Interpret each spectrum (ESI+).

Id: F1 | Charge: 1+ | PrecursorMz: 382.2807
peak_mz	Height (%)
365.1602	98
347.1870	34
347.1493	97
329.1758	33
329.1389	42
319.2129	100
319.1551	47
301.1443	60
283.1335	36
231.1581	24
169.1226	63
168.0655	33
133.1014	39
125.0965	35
Ion formula C18H40NO7+; adduct and structure open. It comes off at 5.9 min.

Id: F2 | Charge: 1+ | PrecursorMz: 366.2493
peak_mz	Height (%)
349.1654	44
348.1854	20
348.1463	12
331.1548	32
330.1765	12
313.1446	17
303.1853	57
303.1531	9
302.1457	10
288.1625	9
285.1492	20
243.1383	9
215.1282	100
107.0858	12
Best ion formula, uncertain: C17H36NO7+. This ion alone may not settle the call. Some main peaks are unassigned, so the spectrum may be mixed. It comes off at 6.0 min.

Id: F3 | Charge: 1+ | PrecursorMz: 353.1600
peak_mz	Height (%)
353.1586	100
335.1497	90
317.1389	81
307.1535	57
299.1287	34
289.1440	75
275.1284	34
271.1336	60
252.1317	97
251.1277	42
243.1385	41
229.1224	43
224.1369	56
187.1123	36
Best ion formula, uncertain: C18H25O7+. Confidence 0.89. It comes off at 5.5 min.
Annotated peaks: 353.1586: C18H25O7+ (precursor); 335.1497: C18H23O6+ (loss of H2O); 317.1389: C18H21O5+ (loss of 2 H2O); 299.1287: C18H19O4+ (loss of 3 H2O); 289.1440: C17H21O4+ (loss of CH2O2 + H2O); 275.1284: C16H19O4+ (loss of C2H6O3); 271.1336: C17H19O3+ (loss of CH6O4); 251.1277: C14H19O4+; 243.1385: C16H19O2+; 229.1224: C15H17O2+; 187.1123: C13H15O+

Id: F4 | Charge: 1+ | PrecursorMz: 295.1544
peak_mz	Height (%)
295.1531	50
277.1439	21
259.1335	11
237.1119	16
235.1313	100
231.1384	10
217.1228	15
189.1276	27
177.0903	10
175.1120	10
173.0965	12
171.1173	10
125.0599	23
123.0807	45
C16H23O5+; most likely C16H22O5 as [M+H]+. No structure assigned. This scan alone may not settle the call. Confidence 0.83. It comes off at 5.9 min.
Annotated peaks: 295.1531: C16H23O5+ (precursor); 277.1439: C16H21O4+ (loss of H2O); 259.1335: C16H19O3+ (loss of 2 H2O); 237.1119: C13H17O4+ (loss of C3H6O); 231.1384: C15H19O2+ (loss of CH2O2 + H2O); 217.1228: C14H17O2+ (loss of C2H6O3); 189.1276: C13H17O+; 175.1120: C12H15O+; 173.0965: C12H13O+; 171.1173: C13H15+; 125.0599: C7H9O2+

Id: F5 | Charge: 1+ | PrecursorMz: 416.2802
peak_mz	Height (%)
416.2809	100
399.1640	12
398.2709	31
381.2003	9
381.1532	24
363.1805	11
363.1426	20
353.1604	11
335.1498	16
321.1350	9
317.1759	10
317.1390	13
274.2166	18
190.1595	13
C25H38NO4+; most likely C25H37NO4 as [M+H]+. No structure assigned. Confidence 0.71. It comes off at 5.5 min.
Ranked candidates for C25H37NO4 [M+H]+: 15% Salmeterol, OCc1cc(C(O)CNCCCCCCOCCCCc2ccccc2)ccc1O; 10% Phomacin C, CC1=CC2C=C(C)C(C)C3C(CC(C)C)NC(=O)C23C(=O)C=CC(O)CC(CO)C1; 4% Cytochrysin B, CC1=CC2C=C(C)C(C)C3C(CC(C)C)NC(=O)C23OC(=O)C=CC(O)CC(C)C1; 71% other
Annotated peaks: 416.2809: C25H38NO4+ (precursor); 398.2709: C25H36NO3+ (loss of H2O); 317.1759: C19H25O4+ (loss of C6H13N); 274.2166: C18H28NO+; 190.1595: C13H20N+

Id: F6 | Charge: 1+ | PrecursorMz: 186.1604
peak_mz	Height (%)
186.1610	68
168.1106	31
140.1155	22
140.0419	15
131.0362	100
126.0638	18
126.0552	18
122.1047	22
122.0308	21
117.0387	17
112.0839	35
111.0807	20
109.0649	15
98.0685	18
Fragments with one fitting formula: 111.0807 C7H11O+. Formula: undetermined. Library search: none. It comes off at 5.6 min.

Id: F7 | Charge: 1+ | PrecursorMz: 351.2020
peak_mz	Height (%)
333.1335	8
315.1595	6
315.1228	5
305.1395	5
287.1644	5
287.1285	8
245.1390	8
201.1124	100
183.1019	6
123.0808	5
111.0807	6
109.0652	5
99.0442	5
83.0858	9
[M+H]+ of C16H30O8; a weak lead is O=C(O)CCCCCCC(=O)OCCOCCOCCOCCO or something close to it. Confidence 0.52. It comes off at 5.6 min.
Ranked candidates for C16H30O8 [M+H]+: 16% O=C(O)CCCCCCC(=O)OCCOCCOCCOCCO; 84% other
Annotated peaks: 245.1390: C12H21O5+; 201.1124: C10H17O4+; 183.1019: C10H15O3+; 111.0807: C7H11O+; 109.0652: C7H9O+; 99.0442: C5H7O2+; 83.0858: C6H11+

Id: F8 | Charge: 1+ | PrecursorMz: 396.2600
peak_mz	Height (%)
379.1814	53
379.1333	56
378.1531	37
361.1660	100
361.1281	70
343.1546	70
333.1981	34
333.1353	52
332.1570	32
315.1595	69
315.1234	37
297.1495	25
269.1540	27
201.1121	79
Formula: undetermined. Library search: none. It comes off at 5.6 min.

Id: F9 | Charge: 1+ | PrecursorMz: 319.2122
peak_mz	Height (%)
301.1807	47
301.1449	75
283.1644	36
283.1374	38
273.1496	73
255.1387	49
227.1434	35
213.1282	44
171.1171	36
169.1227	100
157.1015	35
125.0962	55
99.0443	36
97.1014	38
C16H31O6+; most likely C16H30O6 as [M+H]+. No structure assigned. Confidence 0.89. It comes off at 5.9 min.
Annotated peaks: 171.1171: C13H15+; 169.1227: C10H17O2+; 157.1015: C12H13+; 125.0962: C8H13O+; 99.0443: C5H7O2+; 97.1014: C7H13+

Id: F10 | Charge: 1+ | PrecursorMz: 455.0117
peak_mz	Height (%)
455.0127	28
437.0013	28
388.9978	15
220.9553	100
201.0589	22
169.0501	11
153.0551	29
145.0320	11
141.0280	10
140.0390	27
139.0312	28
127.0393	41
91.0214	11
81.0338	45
Mass differences fit H2O to 437.0013. Fragments with one fitting formula: 169.0501 C8H9O4+, 153.0551 C8H9O3+, 127.0393 C6H7O3+, 81.0338 C5H5O+. Formula: undetermined. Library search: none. It comes off at 5.5 min.

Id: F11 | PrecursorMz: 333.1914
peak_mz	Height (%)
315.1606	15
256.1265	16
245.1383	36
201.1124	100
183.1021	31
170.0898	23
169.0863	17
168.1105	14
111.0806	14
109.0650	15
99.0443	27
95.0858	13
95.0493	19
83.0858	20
Best ion formula, uncertain: C16H29O7+. Confidence 0.83. It comes off at 5.5 min.
Annotated peaks: 245.1383: C12H21O5+ (loss of C4H8O2); 201.1124: C10H17O4+; 183.1021: C10H15O3+; 169.0863: C9H13O3+; 111.0806: C7H11O+; 109.0650: C7H9O+; 99.0443: C5H7O2+; 95.0858: C7H11+; 95.0493: C6H7O+; 83.0858: C6H11+

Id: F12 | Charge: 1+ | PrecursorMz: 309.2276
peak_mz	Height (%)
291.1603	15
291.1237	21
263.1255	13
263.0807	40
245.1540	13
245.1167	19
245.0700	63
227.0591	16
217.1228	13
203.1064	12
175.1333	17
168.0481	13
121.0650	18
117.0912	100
Ion formula C15H33O6+; adduct and structure open. This scan alone may not settle the call. It comes off at 5.4 min.

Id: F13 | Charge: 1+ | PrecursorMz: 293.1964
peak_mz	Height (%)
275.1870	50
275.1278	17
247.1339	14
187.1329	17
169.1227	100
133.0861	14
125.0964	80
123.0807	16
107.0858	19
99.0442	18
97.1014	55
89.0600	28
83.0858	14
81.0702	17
C14H29O6+; most likely C14H28O6 as [M+H]+. No structure assigned. Likely class: Fatty Acyls. Confidence 0.99. It comes off at 5.7 min.
Annotated peaks: 187.1329: C10H19O3+; 133.0861: C6H13O3+; 125.0964: C8H13O+; 107.0858: C8H11+; 99.0442: C5H7O2+; 97.1014: C7H13+; 89.0600: C4H9O2+; 83.0858: C6H11+; 81.0702: C6H9+

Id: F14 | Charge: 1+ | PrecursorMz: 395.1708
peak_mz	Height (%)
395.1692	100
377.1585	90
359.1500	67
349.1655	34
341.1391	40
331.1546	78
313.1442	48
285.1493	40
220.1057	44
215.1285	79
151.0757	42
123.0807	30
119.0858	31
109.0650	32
C20H27O8+; most likely C20H26O8 as [M+H]+. No structure assigned. Confidence 0.86. It comes off at 5.6 min.
Ranked candidates for C20H26O8 [M+H]+: 7% Glaucarubolone, CC1=CC(=O)C(O)C2(C)C1CC1OC(=O)C(O)C3C(C)C(O)C4(O)OCC13C42; 6% Samaderine E, CC1=CC(=O)C(O)C2(C)C1CC1OC(=O)CC3(O)C4(C)OCC13C2C(O)C4O; 87% other
Annotated peaks: 395.1692: C20H27O8+ (precursor); 359.1500: C20H23O6+ (loss of 2 H2O); 349.1655: C19H25O6+ (loss of CH2O2); 341.1391: C20H21O5+ (loss of 3 H2O); 331.1546: C19H23O5+ (loss of CH2O2 + H2O); 313.1442: C19H21O4+ (loss of CH6O4); 285.1493: C18H21O3+; 215.1285: C11H19O4+; 151.0757: C9H11O2+; 119.0858: C9H11+; 109.0650: C7H9O+

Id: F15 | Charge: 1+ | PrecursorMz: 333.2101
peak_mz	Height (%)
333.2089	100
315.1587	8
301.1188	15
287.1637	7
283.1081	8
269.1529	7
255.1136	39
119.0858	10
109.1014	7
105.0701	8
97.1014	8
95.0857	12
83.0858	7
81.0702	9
Fragments with one fitting formula: 119.0858 C9H11+, 109.1014 C8H13+, 105.0701 C8H9+, 97.1014 C7H13+, 95.0857 C7H11+, 83.0858 C6H11+, 81.0702 C6H9+. Formula: undetermined. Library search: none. It comes off at 6.0 min.

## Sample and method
Source given for the study: environmental samples
Instrument: Q Exactive
Study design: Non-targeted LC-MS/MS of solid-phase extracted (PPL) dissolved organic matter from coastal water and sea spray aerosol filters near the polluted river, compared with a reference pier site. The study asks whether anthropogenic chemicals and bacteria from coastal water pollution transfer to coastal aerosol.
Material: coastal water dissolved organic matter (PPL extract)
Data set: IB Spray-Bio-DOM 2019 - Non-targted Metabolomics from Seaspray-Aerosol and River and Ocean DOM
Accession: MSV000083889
